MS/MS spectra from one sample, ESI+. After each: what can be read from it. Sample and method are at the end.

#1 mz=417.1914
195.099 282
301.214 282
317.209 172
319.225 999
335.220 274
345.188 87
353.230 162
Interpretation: Fragments: 319.225 C18H32NaO3+, 195.099 C9H16NaO3+. C18H34NaO7S+; most likely C18H34O7S as [M+Na]+. No structure assigned. (p = 0.78). Retention time: 5.5 min.
Ranked candidates for C18H34O7S [M+Na]+: 8-(3-octyloxiran-2-yl)-8-sulfooctaneperoxoic acid, CCCCCCCCC1OC1C(CCCCCCC(=O)OO)S(=O)(=O)O: 0.05 | 8-[3-(1-sulfooctyl)oxiran-2-yl]octaneperoxoic acid, CCCCCCCC(C1OC1CCCCCCCC(=O)OO)S(=O)(=O)O: 0.04 | 10-hydroxy-11-(3-pentyloxiran-2-yl)-9-sulfoundecanoic acid, CCCCCC1OC1CC(O)C(CCCCCCCC(=O)O)S(=O)(=O)O: 0.03 | CCCCCC(O)C=CC(O)C(CCCCCCCC(=O)O)S(=O)(=O)O (in silico): 0.03 | other: 0.85

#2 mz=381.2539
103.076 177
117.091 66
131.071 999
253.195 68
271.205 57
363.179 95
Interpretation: Low-mass fragments fit 117.091 C6H13O2+, 103.076 C5H11O2+. No formula scored well. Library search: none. Retention time: 5.5 min.

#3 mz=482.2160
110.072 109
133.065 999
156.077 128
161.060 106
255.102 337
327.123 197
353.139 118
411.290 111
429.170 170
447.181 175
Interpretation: Neutral losses: H2O + NH3 to 447.181. Peaks explained: 255.102 C16H15O3+, 133.065 C9H9O+. C27H32NO7+; most likely C27H28O7 as [M+NH4]+. No structure assigned. (p = 0.77). Retention time: 6.0 min.

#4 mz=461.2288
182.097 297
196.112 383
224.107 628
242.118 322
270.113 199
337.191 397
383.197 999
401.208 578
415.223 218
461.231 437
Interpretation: Neutral losses: CH2O2 to 415.223, C2H4O2 to 401.208. Fragments: 383.197 C22H27N2O4+, 224.107 C15H14NO+. C24H33N2O7+; most likely C24H32N2O7 as [M+H]+. No structure assigned. (p = 0.78). Retention time: 5.6 min.

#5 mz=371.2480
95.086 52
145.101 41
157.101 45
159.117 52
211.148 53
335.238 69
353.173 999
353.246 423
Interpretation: Low-mass fragments fit 159.117 C12H15+, 95.086 C7H11+. No formula scored well. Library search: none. Retention time: 5.7 min.

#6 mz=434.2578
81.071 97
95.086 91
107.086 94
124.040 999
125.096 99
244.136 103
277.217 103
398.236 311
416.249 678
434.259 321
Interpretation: Neutral losses: H2O to 416.249, 2 H2O to 398.236. C21H40NO6S+; most likely C21H39NO6S as [M+H]+. No structure assigned. (p = 0.88). Retention time: 5.4 min.

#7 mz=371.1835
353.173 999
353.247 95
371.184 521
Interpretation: Neutral losses: H2O to 353.173. Ion formula probably C20H28NaO5+. (p = 0.53). Retention time: 5.7 min.

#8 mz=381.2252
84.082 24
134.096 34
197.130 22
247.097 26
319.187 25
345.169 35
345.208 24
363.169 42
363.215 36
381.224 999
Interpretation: Neutral losses: H2O to 363.215. Low-mass fragments fit 134.096 C9H12N+, 84.082 C5H10N+. Possible markers: 84.082 (lysine or pipecolate immonium). No formula scored well. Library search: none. Retention time: 5.9 min.

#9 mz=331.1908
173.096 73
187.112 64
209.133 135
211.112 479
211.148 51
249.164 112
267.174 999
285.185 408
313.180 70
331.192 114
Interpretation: Neutral losses: CH2O2 to 285.185, CH2O2 + H2O to 267.174. Fragments: 285.185 C19H25O2+, 267.174 C19H23O+, 249.164 C19H21+, 211.112 C15H15O+, 209.133 C16H17+, 173.096 C12H13O+. Tentatively 15-Hydroxy-7-oxodehydroabietic acid, CC(C)(O)c1ccc2c(c1)C(=O)CC1C(C)(C(=O)O)CCCC21C or a related isomer (C20H26O4, [M+H]+). (p = 0.67). Retention time: 5.5 min.
Ranked candidates for C20H26O4 [M+H]+: 15-Hydroxy-7-oxodehydroabietic acid, CC(C)(O)c1ccc2c(c1)C(=O)CC1C(C)(C(=O)O)CCCC21C: 0.24 | C=C(CO)c1ccc2c(c1)C(O)CC1C(C)(C(=O)O)CCCC21C: 0.12 | other: 0.64

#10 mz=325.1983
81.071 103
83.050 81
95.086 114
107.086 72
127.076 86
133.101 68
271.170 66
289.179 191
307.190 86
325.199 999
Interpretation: Low-mass fragments fit 127.076 C7H11O2+, 95.086 C7H11+, 81.071 C6H9+. No formula scored well. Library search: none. Retention time: 5.5 min.

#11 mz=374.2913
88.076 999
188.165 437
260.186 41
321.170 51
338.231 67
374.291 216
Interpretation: Main product ions: 188.165 C10H22NO2+, 88.076 C4H10NO+. Ion formula probably C20H40NO5+. (p = 0.76). Retention time: 5.8 min.

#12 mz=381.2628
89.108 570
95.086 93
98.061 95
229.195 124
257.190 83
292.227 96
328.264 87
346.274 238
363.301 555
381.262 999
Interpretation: Low-mass fragments fit 98.061 C5H8NO+, 95.086 C7H11+, 89.108 C4H13N2+. No formula scored well. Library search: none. Retention time: 5.9 min.

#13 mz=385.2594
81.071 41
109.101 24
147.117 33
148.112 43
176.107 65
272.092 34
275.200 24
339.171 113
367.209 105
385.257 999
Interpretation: Low-mass fragments fit 148.112 C10H14N+, 147.117 C11H15+, 81.071 C6H9+. No formula scored well. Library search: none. Retention time: 6.0 min.

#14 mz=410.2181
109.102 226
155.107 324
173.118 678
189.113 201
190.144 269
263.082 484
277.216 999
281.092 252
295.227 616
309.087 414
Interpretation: Low-mass fragments fit 109.102 C8H13+. No formula scored well. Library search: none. Retention time: 6.0 min.

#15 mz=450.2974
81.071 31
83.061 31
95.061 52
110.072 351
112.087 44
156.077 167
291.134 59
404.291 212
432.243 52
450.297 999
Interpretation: Neutral losses: CH2O2 to 404.291. C24H40N3O5+; most likely C24H39N3O5 as [M+H]+. No structure assigned. Likely class: Carboxylic acids and derivatives. A better scan would help confirm this. (p = 0.71). Retention time: 5.7 min.

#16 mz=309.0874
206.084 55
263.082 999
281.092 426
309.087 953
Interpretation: Neutral losses: CO to 281.092, CH2O2 to 263.082. Main product ions: 281.092 C16H13N2O3+, 263.082 C16H11N2O2+. [M+H]+ of C17H12N2O4, probably Flazin, O=C(O)c1cc2c([nH]c3ccccc32)c(-c2ccc(CO)o2)n1. (p = 0.76). Retention time: 5.4 min.
Ranked candidates for C17H12N2O4 [M+H]+: Flazin, O=C(O)c1cc2c([nH]c3ccccc32)c(-c2ccc(CO)o2)n1: 0.76 | other: 0.24

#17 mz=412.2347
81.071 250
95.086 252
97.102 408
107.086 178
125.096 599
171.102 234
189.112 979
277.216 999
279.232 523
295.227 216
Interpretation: Peaks explained: 189.112 C9H17O4+, 171.102 C9H15O3+, 125.096 C8H13O+, 97.102 C7H13+, 95.086 C7H11+, 81.071 C6H9+. Ion formula probably C18H38NO7S+. (p = 0.72). Retention time: 5.5 min.

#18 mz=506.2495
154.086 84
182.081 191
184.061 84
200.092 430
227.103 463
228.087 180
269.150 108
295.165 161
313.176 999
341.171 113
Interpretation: C25H36N3O8+; most likely C25H35N3O8 as [M+H]+. No structure assigned. This ion alone may not settle the call. (p = 0.79). Retention time: 5.6 min.

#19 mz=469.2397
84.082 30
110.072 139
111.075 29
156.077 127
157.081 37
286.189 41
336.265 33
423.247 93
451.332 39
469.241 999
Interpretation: Low-mass fragments fit 156.077 C6H10N3O2+, 84.082 C5H10N+. Possible markers: 84.082 (lysine or pipecolate immonium). No formula scored well. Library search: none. Retention time: 5.7 min.

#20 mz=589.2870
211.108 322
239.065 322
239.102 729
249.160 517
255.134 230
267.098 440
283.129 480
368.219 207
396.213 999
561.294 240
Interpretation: Neutral losses: CO to 561.294. Main product ions: 561.294 C28H41N4O8+, 396.213 C19H30N3O6+, 283.129 C13H19N2O5+, 267.098 C12H15N2O5+, 249.160 C14H21N2O2+, 211.108 C10H15N2O3+. Ion formula probably C29H41N4O9+. (p = 0.50). Retention time: 5.6 min.

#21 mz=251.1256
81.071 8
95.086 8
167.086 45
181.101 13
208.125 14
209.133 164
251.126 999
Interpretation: The ion is C12H20NaO4+. This ion alone may not settle the call. Retention time: 5.9 min.

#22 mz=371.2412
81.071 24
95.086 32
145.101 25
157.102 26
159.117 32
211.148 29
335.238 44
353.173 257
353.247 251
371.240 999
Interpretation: The ion is C18H36NaO6+. This ion alone may not settle the call. Retention time: 5.7 min.

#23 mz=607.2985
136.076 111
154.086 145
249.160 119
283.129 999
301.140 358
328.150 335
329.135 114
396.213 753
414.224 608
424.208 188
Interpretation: Formula candidates: C29H43N4O10+ (100% of fragment height). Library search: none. Retention time: 5.5 min.

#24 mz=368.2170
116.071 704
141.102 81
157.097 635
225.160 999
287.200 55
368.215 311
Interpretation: Low-mass fragments fit 116.071 C5H10NO2+. Formula candidates: C18H30N3O5+ (94% of fragment height). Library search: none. Retention time: 6.1 min.

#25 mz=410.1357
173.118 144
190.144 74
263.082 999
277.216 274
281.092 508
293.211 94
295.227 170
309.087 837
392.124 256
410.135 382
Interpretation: Neutral losses: H2O to 392.124, C5H7NO3 to 281.092. Fragment formulas: 309.087 C17H13N2O4+, 281.092 C16H13N2O3+, 263.082 C16H11N2O2+. C21H20N3O6+; most likely C21H19N3O6 as [M+H]+. No structure assigned. (p = 0.77). Retention time: 5.9 min.
Ranked candidates for C21H19N3O6 [M+H]+: CC(O)C(NC(=O)c1cc2c([nH]c3ccccc32)c(-c2ccc(CO)o2)n1)C(=O)O (in silico): 0.15 | other: 0.85

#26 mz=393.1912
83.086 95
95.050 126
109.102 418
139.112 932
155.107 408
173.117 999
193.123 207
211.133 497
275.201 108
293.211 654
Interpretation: Formula candidates: C21H29O7+ (100% of fragment height). Top candidate: [M+H]+ of C21H28O7. Under C21H29O7+: assigned ions: 173.117 C9H17O3+, 139.112 C9H15O+. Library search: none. Retention time: 5.8 min.

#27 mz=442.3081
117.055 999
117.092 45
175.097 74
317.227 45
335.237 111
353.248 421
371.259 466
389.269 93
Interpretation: Low-mass fragments fit 117.055 C5H9O3+. Formula candidates: C24H45NO4P+ (93% of fragment height). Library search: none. Retention time: 5.7 min.

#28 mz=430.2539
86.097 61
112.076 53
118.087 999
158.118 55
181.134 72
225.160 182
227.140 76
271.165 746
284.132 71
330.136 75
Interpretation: Low-mass fragments fit 118.087 C5H12NO2+, 112.076 C6H10NO+, 86.097 C5H12N+. No formula scored well. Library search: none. Retention time: 5.9 min.

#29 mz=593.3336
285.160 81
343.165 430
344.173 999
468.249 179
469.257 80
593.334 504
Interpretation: Fragments: 468.249 C26H34N3O5+, 343.165 C19H23N2O4+, 285.160 C17H21N2O2+. C33H45N4O6+; most likely C33H44N4O6 as [M+H]+. No structure assigned. Likely class: Tetrapyrroles and derivatives. (p = 0.74). Retention time: 5.5 min.
Ranked candidates for C33H44N4O6 [M+H]+: CCC1=C(C)C(Cc2[nH]c(C=C3N=C(CC4NC(=O)C(C)C4CC)C(C)=C3CCC(=O)O)c(CCC(=O)O)c2C)NC1=O (in silico): 0.16 | other: 0.84

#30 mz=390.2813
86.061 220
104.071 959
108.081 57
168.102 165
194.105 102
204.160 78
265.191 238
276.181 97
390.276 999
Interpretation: Low-mass fragments fit 108.081 C7H10N+, 104.071 C4H10NO2+, 86.061 C4H8NO+. No formula scored well. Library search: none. Retention time: 5.5 min.

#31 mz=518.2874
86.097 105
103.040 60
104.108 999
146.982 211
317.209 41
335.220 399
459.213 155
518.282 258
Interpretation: Neutral losses: C3H9N to 459.213. Main product ions: 459.213 C20H37NaO8P+, 335.220 C18H32NaO4+, 146.982 C2H5NaO4P+, 104.108 C5H14NO+, 103.040 C4H7O3+, 86.097 C5H12N+. C23H46NNaO8P+; most likely C23H46NO8P as [M+Na]+. No structure assigned. Likely class: Glycerophospholipids. (p = 0.81). Retention time: 5.5 min.

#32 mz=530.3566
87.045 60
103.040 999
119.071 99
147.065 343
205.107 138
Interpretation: Low-mass fragments fit 119.071 C5H11O3+, 103.040 C4H7O3+, 87.045 C4H7O2+. Formula candidates: C28H49N3NaO5+ (100% of fragment height). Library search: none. Retention time: 5.9 min.

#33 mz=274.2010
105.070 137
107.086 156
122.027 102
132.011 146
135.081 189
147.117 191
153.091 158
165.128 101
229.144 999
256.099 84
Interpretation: Neutral losses: C2H7N to 229.144. Ion formula probably C14H28NO4+. A better scan would help confirm this. (p = 0.79). Retention time: 5.8 min.

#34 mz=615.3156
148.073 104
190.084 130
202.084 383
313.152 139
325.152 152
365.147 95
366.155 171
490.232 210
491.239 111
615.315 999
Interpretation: Fragments: 491.239 C28H36NaO6+, 490.232 C26H33N3NaO5+, 202.084 C10H13NNaO2+, 190.084 C9H13NNaO2+. [M+Na]+ of C33H44N4O6; best candidate, uncertain: Urobilinogen, CCC1=C(C)C(Cc2[nH]c(Cc3[nH]c(CC4NC(=O)C(C)=C4CC)c(C)c3CCC(=O)O)c(CCC(=O)O)c2C)NC1=O. Likely class: Tetrapyrroles and derivatives. (p = 0.64). Retention time: 5.5 min.
Ranked candidates for C33H44N4O6 [M+Na]+: Urobilinogen, CCC1=C(C)C(Cc2[nH]c(Cc3[nH]c(CC4NC(=O)C(C)=C4CC)c(C)c3CCC(=O)O)c(CCC(=O)O)c2C)NC1=O: 0.64 | CCC1=C(C)C(Cc2[nH]c(Cc3[nH]c(CC4NC(=O)C(CC)=C4C)c(C)c3CCC(=O)O)c(CCC(=O)O)c2C)NC1=O: 0.04 | other: 0.32

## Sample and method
Organism or sample type: Mus musculus
Mass spectrometer: Q Exactive
Preparation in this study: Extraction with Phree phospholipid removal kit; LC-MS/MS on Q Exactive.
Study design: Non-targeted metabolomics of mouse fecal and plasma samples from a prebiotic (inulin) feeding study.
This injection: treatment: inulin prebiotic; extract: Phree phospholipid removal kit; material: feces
Data set: Plasma and Fecal Samples
Accession: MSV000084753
